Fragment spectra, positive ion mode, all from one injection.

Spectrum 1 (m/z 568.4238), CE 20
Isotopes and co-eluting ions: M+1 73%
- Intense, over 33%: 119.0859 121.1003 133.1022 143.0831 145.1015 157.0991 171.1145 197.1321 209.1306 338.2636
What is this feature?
Ion formula probably C40H55O2+. What was isolated is the M+1 isotope of that ion. It comes off at 208 s.

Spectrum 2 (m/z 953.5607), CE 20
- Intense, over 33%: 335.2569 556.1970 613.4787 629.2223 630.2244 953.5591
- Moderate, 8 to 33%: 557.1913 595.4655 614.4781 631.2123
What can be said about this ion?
Formula: undetermined. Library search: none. It comes off at 208 s.

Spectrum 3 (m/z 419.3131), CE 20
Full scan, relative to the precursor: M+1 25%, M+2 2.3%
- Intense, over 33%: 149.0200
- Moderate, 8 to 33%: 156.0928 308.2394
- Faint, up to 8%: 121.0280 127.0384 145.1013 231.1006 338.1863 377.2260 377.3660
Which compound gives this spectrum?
Composition C26H43O4+; not identified further. This scan alone may not settle the call. Some main peaks are unassigned, so the spectrum may be mixed. It comes off at 209 s.

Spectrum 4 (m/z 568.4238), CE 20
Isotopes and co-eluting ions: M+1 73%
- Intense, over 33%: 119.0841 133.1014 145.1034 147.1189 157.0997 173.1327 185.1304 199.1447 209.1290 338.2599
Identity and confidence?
Ion formula probably C40H55O2+. What was isolated is the M+1 isotope of that ion. It comes off at 209 s.

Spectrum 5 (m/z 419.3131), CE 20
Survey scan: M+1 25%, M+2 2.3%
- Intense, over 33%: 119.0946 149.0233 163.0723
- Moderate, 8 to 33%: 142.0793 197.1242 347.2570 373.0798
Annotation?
Composition C26H43O4+; not identified further. This scan alone may not settle the call. Some main peaks are unassigned, so the spectrum may be mixed. It comes off at 209 s.

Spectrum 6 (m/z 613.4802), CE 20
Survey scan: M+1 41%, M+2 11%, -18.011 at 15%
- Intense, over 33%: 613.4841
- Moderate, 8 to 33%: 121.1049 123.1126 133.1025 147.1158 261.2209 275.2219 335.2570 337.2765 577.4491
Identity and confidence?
Ion formula probably C39H65O5+. This scan alone may not settle the call. It comes off at 211 s.

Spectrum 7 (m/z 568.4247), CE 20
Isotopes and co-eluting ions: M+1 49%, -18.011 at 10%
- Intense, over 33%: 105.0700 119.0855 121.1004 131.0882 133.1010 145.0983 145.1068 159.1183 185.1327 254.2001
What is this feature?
Ion formula probably C40H55O2+. What was isolated is the M+1 isotope of that ion. It comes off at 211 s.

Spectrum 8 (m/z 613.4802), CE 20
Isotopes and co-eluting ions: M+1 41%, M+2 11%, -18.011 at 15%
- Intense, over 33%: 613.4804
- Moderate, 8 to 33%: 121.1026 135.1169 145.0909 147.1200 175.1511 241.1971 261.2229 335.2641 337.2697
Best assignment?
Ion formula probably C39H65O5+. This scan alone may not settle the call. It comes off at 211 s.

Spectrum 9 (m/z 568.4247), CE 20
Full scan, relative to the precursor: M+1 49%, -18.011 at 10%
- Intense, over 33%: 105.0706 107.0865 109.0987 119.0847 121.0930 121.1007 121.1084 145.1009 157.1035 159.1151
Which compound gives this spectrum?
Ion formula probably C40H55O2+. What was isolated is the M+1 isotope of that ion. It comes off at 212 s.

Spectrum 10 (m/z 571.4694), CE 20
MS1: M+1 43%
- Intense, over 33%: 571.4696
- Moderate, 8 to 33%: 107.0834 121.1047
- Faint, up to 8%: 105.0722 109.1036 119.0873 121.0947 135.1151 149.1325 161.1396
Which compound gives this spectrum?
Ion formula probably C37H63O4+. This scan alone may not settle the call. It comes off at 214 s.

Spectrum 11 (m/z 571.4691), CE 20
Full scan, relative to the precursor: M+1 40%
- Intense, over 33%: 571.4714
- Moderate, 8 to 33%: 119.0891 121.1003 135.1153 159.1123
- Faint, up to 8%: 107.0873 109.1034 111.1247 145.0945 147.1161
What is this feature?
Ion formula probably C37H63O4+. This scan alone may not settle the call. It comes off at 215 s.

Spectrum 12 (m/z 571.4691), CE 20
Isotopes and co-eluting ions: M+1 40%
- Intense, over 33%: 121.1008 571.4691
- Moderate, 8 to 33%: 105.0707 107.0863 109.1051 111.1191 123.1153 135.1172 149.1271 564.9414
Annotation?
Ion formula probably C37H63O4+. This scan alone may not settle the call. It comes off at 216 s.

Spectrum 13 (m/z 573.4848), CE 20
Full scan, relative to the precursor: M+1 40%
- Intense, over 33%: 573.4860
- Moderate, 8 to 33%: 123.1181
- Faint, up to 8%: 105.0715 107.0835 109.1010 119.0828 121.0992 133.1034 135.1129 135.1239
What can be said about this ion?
Ion formula probably C37H65O4+. This scan alone may not settle the call. It comes off at 217 s.

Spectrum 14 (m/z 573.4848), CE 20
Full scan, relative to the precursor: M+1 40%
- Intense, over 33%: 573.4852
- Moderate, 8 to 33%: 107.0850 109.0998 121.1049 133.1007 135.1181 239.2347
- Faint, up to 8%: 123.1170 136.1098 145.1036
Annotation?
Ion formula probably C37H65O4+. This scan alone may not settle the call. It comes off at 217 s.

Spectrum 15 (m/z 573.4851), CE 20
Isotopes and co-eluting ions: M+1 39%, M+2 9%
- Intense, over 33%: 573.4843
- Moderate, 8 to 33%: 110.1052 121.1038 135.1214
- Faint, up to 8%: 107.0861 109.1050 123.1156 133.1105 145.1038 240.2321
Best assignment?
Ion formula probably C37H65O4+. This scan alone may not settle the call. It comes off at 219 s.

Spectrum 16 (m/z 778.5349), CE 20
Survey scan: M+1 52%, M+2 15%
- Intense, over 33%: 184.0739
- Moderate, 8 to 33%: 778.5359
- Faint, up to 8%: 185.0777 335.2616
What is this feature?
Likely formula C44H76NO8P ([M+H]+, ion C44H77NO8P+). Likely class: Glycerophospholipids. It comes off at 220 s.
Annotated peaks: 184.0739 C5H15NO4P+; 778.5359 C44H77NO8P+ (precursor)

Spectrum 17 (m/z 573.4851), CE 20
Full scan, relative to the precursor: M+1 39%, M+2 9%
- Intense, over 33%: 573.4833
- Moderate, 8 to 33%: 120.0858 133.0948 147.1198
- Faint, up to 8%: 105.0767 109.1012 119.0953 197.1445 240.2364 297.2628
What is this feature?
By mass alone: 109.1012 C8H13+. Formula: undetermined. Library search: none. It comes off at 220 s.

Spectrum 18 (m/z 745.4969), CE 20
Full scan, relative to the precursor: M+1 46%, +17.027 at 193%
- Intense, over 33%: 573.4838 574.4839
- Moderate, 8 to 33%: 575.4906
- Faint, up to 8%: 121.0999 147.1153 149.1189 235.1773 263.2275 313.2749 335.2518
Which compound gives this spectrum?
Ion formula probably C38H75NaO10P+. It comes off at 220 s.
Annotated peaks: 573.4838 C35H66NaO4+

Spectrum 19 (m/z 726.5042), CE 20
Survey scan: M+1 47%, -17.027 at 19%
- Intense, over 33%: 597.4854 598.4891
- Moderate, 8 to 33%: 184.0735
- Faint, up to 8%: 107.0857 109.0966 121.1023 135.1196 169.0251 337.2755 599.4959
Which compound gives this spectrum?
Composition C40H73NO8P+; not identified further. It comes off at 220 s.

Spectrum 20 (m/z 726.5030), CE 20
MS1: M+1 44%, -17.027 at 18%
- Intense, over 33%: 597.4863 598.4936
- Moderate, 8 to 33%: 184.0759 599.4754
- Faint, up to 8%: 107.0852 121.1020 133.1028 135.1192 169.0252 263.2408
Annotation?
Composition C40H73NO8P+; not identified further. It comes off at 221 s.

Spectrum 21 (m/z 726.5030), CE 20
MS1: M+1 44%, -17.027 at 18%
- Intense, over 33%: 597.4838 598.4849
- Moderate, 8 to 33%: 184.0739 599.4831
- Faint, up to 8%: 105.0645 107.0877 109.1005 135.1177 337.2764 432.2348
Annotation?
Composition C40H73NO8P+; not identified further. It comes off at 222 s.

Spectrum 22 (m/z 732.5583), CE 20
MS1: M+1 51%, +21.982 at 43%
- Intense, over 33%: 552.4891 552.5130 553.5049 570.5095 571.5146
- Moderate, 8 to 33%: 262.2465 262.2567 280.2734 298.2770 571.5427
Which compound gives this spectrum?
A weak lead: HexCer 34:1;O4, C40H77NO10, [M+H]+. It comes off at 222 s.
Annotated peaks: 552.4891 C38H64O2+•; 552.5130 C38H66NO+; 570.5095 C34H68NO5+; 571.5427 C39H71O2+

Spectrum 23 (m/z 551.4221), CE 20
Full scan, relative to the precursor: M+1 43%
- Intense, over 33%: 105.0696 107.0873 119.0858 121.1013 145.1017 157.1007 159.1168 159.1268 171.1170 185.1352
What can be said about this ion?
Ion formula probably C40H55O+. It comes off at 224 s.

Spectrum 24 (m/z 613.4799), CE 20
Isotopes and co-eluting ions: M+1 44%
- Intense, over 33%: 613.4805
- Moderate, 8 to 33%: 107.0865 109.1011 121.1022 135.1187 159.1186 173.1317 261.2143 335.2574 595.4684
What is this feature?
Composition C39H65O5+; not identified further. This scan alone may not settle the call. It comes off at 226 s.

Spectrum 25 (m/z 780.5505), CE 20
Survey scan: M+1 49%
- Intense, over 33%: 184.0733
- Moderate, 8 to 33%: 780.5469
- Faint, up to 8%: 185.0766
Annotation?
Likely formula C44H78NO8P ([M+H]+, ion C44H79NO8P+). This scan alone may not settle the call. It comes off at 226 s.
Annotated peaks: 184.0733 C5H15NO4P+; 780.5469 C44H79NO8P+ (precursor)

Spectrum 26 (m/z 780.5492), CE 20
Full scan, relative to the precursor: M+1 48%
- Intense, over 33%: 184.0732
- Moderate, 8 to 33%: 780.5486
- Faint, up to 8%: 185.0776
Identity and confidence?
Likely formula C44H78NO8P ([M+H]+, ion C44H79NO8P+). Likely class: Glycerophospholipids. This scan alone may not settle the call. It comes off at 227 s.
Annotated peaks: 184.0732 C5H15NO4P+; 780.5486 C44H79NO8P+ (precursor)

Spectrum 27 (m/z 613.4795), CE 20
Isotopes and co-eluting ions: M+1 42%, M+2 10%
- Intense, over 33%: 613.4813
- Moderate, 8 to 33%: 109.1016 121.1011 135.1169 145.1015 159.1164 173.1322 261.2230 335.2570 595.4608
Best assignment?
Likely formula C39H64O5 ([M+H]+, ion C39H65O5+). It comes off at 228 s.
Annotated peaks: 109.1016 C8H13+; 135.1169 C10H15+; 145.1015 C11H13+; 159.1164 C12H15+; 173.1322 C13H17+; 261.2230 C18H29O+; 335.2570 C21H35O3+; 613.4813 C39H65O5+ (precursor)

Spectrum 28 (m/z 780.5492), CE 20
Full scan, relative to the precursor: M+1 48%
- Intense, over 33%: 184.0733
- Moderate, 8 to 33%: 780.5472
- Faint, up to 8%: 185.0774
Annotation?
Likely formula C44H78NO8P ([M+H]+, ion C44H79NO8P+). Likely class: Glycerophospholipids. This scan alone may not settle the call. It comes off at 228 s.
Annotated peaks: 184.0733 C5H15NO4P+; 780.5472 C44H79NO8P+ (precursor)

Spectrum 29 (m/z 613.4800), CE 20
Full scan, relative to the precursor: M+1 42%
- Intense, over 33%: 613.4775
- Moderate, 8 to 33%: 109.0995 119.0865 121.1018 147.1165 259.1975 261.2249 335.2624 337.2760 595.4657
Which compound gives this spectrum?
By mass alone: 147.1165 C11H15+, 119.0865 C9H11+. Formula: undetermined. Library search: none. It comes off at 230 s.

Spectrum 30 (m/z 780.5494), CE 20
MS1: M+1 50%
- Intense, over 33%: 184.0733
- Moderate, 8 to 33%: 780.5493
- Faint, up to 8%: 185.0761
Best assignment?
Likely formula C44H78NO8P ([M+H]+, ion C44H79NO8P+). This scan alone may not settle the call. It comes off at 230 s.
Annotated peaks: 184.0733 C5H15NO4P+; 780.5493 C44H79NO8P+ (precursor)

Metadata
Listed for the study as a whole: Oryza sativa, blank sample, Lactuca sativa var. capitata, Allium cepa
MS platform: Waters Xevo G2 Q-Tof
Sample metadata: organism: Lactuca sativa var. capitata; growth med: soil (Bonsol II, promix and vermiculite); tissue: leaf, stem; cultivar: Steady classic
Study: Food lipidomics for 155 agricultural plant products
